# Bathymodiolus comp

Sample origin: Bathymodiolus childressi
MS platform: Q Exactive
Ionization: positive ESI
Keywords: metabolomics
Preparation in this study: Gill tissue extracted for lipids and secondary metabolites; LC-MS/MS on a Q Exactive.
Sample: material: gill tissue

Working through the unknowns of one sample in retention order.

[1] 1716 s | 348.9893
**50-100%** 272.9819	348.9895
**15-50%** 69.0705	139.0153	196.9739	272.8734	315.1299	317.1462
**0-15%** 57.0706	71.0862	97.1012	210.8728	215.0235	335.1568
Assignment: [M+Na]+ of C9H18Cl3O4P; probably Tris(1-chloro-2-propyl)phosphate, CC(CCl)OP(=O)(OC(C)CCl)OC(C)CCl or a near isomer. Class: Organic phosphoric acids and derivatives.
Structure candidates for C9H18Cl3O4P [M+Na]+, most likely first: Tris(1-chloro-2-propyl)phosphate, CC(CCl)OP(=O)(OC(C)CCl)OC(C)CCl: 0.21 | Tris(3-chloropropyl) phosphate, O=P(OCCCCl)(OCCCCl)OCCCCl: 0.04 | not listed: 0.75
Peaks: 57.0706 C4H9+ | 69.0705 C5H9+ | 71.0862 C5H11+ | 97.1012 C7H13+ | 272.9819 C6H13Cl2NaO4P+ | 348.9895 C9H18Cl3NaO4P+ (precursor)

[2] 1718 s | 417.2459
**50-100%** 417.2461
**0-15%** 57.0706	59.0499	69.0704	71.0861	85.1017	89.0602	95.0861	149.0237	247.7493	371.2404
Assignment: Fragments with one fitting formula: 95.0861 C7H11+, 89.0602 C4H9O2+, 85.1017 C6H13+, 71.0861 C5H11+, 69.0704 C5H9+, 57.0706 C4H9+. Possible markers: 89.0602 (polyethylene glycol unit).

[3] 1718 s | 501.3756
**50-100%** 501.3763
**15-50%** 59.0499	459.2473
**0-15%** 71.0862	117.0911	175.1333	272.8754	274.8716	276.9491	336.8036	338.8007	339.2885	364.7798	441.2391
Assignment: Best ion formula, uncertain: C26H54NaO7+. Another ion of the same compound would help confirm this.

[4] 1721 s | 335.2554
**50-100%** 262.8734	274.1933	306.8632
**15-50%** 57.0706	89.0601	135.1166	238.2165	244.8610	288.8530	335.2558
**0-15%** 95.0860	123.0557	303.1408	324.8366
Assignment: Fragments with one fitting formula: 123.0557 C6H7N2O+, 95.0860 C7H11+, 89.0601 C4H9O2+, 57.0706 C4H9+. Possible markers: 89.0601 (polyethylene glycol unit).

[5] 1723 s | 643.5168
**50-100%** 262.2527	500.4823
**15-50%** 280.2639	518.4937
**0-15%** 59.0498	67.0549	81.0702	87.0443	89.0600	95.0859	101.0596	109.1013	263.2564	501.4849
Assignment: [M+H]+ of C36H71N2O5P; a weak lead is CCCCCCCCCC=CCCC=CC(O)C(COP(=O)(O)CCN)NC(=O)CCCCCCCCCCCCCCC or something close to it. Class: Sphingolipids.
Structure candidates for C36H71N2O5P [M+H]+, most likely first: CCCCCCCCCC=CCCC=CC(O)C(COP(=O)(O)CCN)NC(=O)CCCCCCCCCCCCCCC: 0.38 | not listed: 0.62
Peaks: 59.0498 C3H7O+ | 67.0549 C5H7+ | 81.0702 C6H9+ | 87.0443 C4H7O2+ | 95.0859 C7H11+ | 101.0596 C5H9O2+ | 109.1013 C8H13+ | 262.2527 C18H32N+ | 280.2639 C18H34NO+ | 500.4823 C34H62NO+ | 518.4937 C34H64NO2+

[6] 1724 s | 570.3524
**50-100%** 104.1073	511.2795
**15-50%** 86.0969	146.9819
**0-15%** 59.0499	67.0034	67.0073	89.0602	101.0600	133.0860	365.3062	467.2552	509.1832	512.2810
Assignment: A weak lead: LPC 20:2, C28H54NO7P, [M+Na]+.
Peaks: 59.0499 C3H7O+ | 86.0969 C5H12N+ | 101.0600 C5H9O2+ | 104.1073 C5H14NO+ | 146.9819 C2H5NaO4P+ | 511.2795 C25H45NaO7P+

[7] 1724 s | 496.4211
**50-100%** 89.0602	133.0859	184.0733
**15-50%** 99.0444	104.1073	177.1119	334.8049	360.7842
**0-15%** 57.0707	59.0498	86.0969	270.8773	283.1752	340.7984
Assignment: Fragments with one fitting formula: 133.0859 C6H13O3+, 104.1073 C5H14NO+, 99.0444 C5H7O2+, 89.0602 C4H9O2+, 86.0969 C5H12N+, 59.0498 C3H7O+. Possible markers: 133.0859 (polyethylene glycol unit), 104.1073 (choline), 89.0602 (polyethylene glycol unit).

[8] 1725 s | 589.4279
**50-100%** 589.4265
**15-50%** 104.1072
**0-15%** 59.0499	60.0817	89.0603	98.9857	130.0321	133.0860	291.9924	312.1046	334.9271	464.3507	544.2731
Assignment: Fragments with one fitting formula: 133.0860 C6H13O3+, 104.1072 C5H14NO+, 89.0603 C4H9O2+, 59.0499 C3H7O+. Possible markers: 104.1072 (choline).

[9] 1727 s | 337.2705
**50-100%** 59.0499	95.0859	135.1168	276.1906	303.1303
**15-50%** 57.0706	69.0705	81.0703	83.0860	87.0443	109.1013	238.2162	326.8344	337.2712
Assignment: Fragments with one fitting formula: 135.1168 C10H15+, 109.1013 C8H13+, 95.0859 C7H11+, 87.0443 C4H7O2+, 83.0860 C6H11+, 81.0703 C6H9+, 69.0705 C5H9+, 57.0706 C4H9+.

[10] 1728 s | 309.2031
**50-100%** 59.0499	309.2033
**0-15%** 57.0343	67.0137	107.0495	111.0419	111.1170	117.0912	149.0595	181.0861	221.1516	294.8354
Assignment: Tentatively 2,2,4-Trimethyl-1,3-pentadienol diisobutyrate, CC(C)C(=O)OCC(C)(C)C(OC(=O)C(C)C)C(C)C (C16H30O4, [M+Na]+).
Structure candidates for C16H30O4 [M+Na]+, most likely first: 2,2,4-Trimethyl-1,3-pentadienol diisobutyrate, CC(C)C(=O)OCC(C)(C)C(OC(=O)C(C)C)C(C)C: 0.52 | not listed: 0.48
Peaks: 57.0343 C3H5O+ | 59.0499 C3H7O+ | 111.0419 C4H8NaO2+ | 117.0912 C6H13O2+ | 221.1516 C12H22NaO2+ | 309.2033 C16H30NaO4+ (precursor)

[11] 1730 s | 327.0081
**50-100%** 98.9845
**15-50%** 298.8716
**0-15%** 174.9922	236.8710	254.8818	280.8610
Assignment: Best ion formula, uncertain: C9H19Cl3O4P+. Class: Organic phosphoric acids and derivatives.
Structure candidates for C9H18Cl3O4P [M+H]+, most likely first: Tris(1-chloro-2-propyl)phosphate, CC(CCl)OP(=O)(OC(C)CCl)OC(C)CCl: 0.22 | not listed: 0.78

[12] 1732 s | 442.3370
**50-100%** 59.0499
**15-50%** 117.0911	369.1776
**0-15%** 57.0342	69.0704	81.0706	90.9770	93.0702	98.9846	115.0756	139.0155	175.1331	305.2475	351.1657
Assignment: [M+NH4]+ of C21H44O8; probably PPG (7), CC(O)COC(C)COC(C)COC(C)COC(C)COC(C)COC(C)CO or a near isomer. Class: Organooxygen compounds.
Structure candidates for C21H44O8 [M+NH4]+, most likely first: PPG (7), CC(O)COC(C)COC(C)COC(C)COC(C)COC(C)COC(C)CO: 0.33 | CC(O)COCC(C)OCC(C)OCC(C)OCC(C)OCC(C)OCC(C)O: 0.06 | not listed: 0.61
Peaks: 57.0342 C3H5O+ | 59.0499 C3H7O+ | 81.0706 C6H9+ | 117.0911 C6H13O2+ | 175.1331 C9H19O3+

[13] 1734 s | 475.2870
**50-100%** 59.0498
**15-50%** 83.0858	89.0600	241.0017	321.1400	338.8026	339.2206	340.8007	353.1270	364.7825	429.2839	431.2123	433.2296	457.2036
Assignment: Neutral losses: CH2O2 to 429.2839. Fragments with one fitting formula: 89.0600 C4H9O2+, 83.0858 C6H11+, 59.0498 C3H7O+. Possible markers: 89.0600 (polyethylene glycol unit).

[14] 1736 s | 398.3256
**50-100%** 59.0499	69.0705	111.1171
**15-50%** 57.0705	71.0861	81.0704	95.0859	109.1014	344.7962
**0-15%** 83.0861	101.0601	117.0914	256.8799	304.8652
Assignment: A weak lead: MG 20:3, C23H40O4, [M+NH4]+.
Peaks: 57.0705 C4H9+ | 59.0499 C3H7O+ | 69.0705 C5H9+ | 71.0861 C5H11+ | 81.0704 C6H9+ | 83.0861 C6H11+ | 95.0859 C7H11+ | 101.0601 C5H9O2+ | 109.1014 C8H13+ | 111.1171 C8H15+ | 117.0914 C6H13O2+

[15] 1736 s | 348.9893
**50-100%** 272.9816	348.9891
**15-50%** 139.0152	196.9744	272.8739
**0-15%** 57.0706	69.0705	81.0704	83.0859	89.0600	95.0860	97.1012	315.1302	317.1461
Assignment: Composition C9H18Cl3NaO4P+; not identified further.

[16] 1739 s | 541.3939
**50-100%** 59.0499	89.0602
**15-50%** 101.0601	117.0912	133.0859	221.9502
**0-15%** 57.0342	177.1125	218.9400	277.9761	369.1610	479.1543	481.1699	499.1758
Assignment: [M+H]+ of C27H56O10; probably PPG (9), CC(O)COC(C)COC(C)COC(C)COC(C)COC(C)COC(C)COC(C)COC(C)CO or a near isomer. Class: Organooxygen compounds.
Structure candidates for C27H56O10 [M+H]+, most likely first: PPG (9), CC(O)COC(C)COC(C)COC(C)COC(C)COC(C)COC(C)COC(C)COC(C)CO: 0.49 | not listed: 0.51
Peaks: 57.0342 C3H5O+ | 59.0499 C3H7O+ | 89.0602 C4H9O2+ | 101.0601 C5H9O2+ | 117.0912 C6H13O2+ | 133.0859 C6H13O3+ | 177.1125 C8H17O4+

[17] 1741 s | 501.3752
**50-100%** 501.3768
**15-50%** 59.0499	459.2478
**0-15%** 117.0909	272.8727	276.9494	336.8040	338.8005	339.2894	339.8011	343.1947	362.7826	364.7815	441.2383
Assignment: Best ion formula, uncertain: C26H54NaO7+. Another ion of the same compound would help confirm this.

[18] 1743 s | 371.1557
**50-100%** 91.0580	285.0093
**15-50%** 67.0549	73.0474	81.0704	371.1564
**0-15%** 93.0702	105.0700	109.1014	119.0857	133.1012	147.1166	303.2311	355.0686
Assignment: Fragments with one fitting formula: 133.1012 C10H13+, 119.0857 C9H11+, 109.1014 C8H13+, 105.0700 C8H9+, 93.0702 C7H9+, 81.0704 C6H9+, 67.0549 C5H7+.

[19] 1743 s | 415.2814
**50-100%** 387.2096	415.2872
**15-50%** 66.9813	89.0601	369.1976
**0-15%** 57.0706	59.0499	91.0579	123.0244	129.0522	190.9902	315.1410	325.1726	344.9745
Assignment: Fragments with one fitting formula: 89.0601 C4H9O2+, 59.0499 C3H7O+. Possible markers: 89.0601 (polyethylene glycol unit).

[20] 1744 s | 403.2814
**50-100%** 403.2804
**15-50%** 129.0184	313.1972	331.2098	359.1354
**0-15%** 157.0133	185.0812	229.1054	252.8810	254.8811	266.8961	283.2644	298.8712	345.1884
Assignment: Best ion formula, uncertain: C23H40NaO4+. Another ion of the same compound would help confirm this.

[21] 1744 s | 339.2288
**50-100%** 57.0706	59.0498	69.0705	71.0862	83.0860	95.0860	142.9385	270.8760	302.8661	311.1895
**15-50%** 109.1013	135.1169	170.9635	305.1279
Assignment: Best ion formula, uncertain: C21H32NaO2+. Another ion of the same compound would help confirm this.
Peaks: 57.0706 C4H9+ | 59.0498 C3H7O+ | 69.0705 C5H9+ | 71.0862 C5H11+ | 83.0860 C6H11+ | 95.0860 C7H11+ | 109.1013 C8H13+ | 135.1169 C10H15+

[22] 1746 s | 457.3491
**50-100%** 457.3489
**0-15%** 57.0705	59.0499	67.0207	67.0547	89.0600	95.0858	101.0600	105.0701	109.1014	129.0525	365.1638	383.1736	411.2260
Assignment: Fragments with one fitting formula: 109.1014 C8H13+, 105.0701 C8H9+, 101.0600 C5H9O2+, 95.0858 C7H11+, 89.0600 C4H9O2+, 67.0547 C5H7+, 59.0499 C3H7O+, 57.0705 C4H9+. Possible markers: 89.0600 (polyethylene glycol unit).

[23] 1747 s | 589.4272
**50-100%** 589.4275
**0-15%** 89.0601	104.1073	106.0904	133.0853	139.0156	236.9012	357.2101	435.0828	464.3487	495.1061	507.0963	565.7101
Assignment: Best ion formula, uncertain: C30H62NaO9+. A better scan would help confirm this.

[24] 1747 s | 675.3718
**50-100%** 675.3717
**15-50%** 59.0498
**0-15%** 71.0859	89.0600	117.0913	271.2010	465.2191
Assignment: Fragments with one fitting formula: 117.0913 C6H13O2+, 89.0600 C4H9O2+, 71.0859 C5H11+, 59.0498 C3H7O+.

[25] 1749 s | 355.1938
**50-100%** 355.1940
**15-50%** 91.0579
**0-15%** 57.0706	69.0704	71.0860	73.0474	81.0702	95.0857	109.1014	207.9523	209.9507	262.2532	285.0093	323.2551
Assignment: Fragments with one fitting formula: 109.1014 C8H13+, 95.0857 C7H11+, 81.0702 C6H9+, 71.0860 C5H11+, 69.0704 C5H9+, 57.0706 C4H9+.

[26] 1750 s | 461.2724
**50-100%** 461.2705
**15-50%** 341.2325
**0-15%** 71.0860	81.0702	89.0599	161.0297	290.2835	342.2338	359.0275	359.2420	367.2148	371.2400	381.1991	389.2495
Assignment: Fragments with one fitting formula: 89.0599 C4H9O2+, 81.0702 C6H9+, 71.0860 C5H11+. Possible markers: 89.0599 (polyethylene glycol unit).

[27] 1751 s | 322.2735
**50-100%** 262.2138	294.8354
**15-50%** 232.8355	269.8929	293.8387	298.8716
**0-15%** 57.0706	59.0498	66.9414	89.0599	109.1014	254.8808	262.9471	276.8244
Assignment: C20H36NO2+; most likely C20H32O2 as [M+NH4]+. No structure assigned. Some main peaks are unassigned, so the spectrum may be mixed.

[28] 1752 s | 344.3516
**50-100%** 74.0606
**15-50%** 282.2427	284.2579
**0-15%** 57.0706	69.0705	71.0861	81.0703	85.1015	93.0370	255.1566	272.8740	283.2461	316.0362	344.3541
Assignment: Best ion formula, uncertain: C21H46NO2+.
Peaks: 57.0706 C4H9+ | 71.0861 C5H11+ | 74.0606 C3H8NO+ | 85.1015 C6H13+ | 344.3541 C21H46NO2+ (precursor)

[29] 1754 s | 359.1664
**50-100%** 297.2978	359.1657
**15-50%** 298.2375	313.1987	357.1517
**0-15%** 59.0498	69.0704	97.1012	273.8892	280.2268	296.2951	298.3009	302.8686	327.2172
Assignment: Fragments with one fitting formula: 97.1012 C7H13+, 69.0704 C5H9+, 59.0498 C3H7O+.
